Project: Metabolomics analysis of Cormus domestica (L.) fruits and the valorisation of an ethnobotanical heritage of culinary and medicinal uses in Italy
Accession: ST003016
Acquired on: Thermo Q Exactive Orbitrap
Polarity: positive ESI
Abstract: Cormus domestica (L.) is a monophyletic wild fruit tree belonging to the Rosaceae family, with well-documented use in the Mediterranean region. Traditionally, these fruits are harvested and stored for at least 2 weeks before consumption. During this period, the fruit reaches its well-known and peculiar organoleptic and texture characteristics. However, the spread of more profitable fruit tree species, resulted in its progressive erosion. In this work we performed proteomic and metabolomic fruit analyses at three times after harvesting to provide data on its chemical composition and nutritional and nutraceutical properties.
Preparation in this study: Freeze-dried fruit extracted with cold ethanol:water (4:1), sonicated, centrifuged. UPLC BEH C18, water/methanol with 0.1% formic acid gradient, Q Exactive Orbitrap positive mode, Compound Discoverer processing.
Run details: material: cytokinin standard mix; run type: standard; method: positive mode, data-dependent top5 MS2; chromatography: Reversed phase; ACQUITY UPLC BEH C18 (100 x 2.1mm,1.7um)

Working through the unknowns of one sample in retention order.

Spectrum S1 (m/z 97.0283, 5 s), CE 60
>50% at m/z 97.0285 [C5H5O2+ (precursor)].
15-50% at m/z 69.0336 [C4H5O+ (loss of CO)].
<15% at m/z 71.0127 [C3H3O2+ (loss of C2H2)] / 64.9272 / 53.0024 [C3HO+ (loss of C2H4O)] / 78.9968 / 55.0544 / 70.0288 / 69.0699 / 55.0180 / 67.0543 / 79.0542 / 79.0178 / 51.0232 / 60.9865 / 68.9972 / 80.0130.
Result: Likely formula C5H4O2 ([M+H]+, ion C5H5O2+). (p = 0.87).
Candidates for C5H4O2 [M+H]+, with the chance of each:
4-Pyrone, O=c1ccocc1 24%
2,5-dioxabicyclo[4.1.0]hepta-1(6),3-diene, C1=COC2=C(C2)O1 5%
none of these 71%

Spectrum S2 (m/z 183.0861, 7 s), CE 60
>50% at m/z 69.0335 [C4H5O+].
15-50% at m/z 56.9424 / 113.9638 / 72.9372 / 83.0492 [C5H7O+] / 90.9477 / 55.9346 / 85.0284 [C4H5O2+ (loss of C2H10O4)] / 129.0548 [C6H9O3+ (loss of 3 H2O)] / 111.0442 [C6H7O2+ (loss of H8O4)] / 131.9742 / 57.0337 [C3H5O+].
<15% at m/z 61.0285 [C2H5O2+] / 104.9636 / 56.9350 / 81.0335 [C5H5O+] / 123.9649 / 145.9984.
Result: Best ion formula, uncertain: C6H15O6+. This ion alone may not settle the call. (p = 0.74)

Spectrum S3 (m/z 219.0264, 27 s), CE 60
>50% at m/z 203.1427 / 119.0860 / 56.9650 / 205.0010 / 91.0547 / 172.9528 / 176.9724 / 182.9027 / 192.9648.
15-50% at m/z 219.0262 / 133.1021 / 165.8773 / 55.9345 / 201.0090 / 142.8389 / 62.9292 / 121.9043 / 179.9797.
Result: Reads as inorganic or metal-containing ion. (p = 0.65)
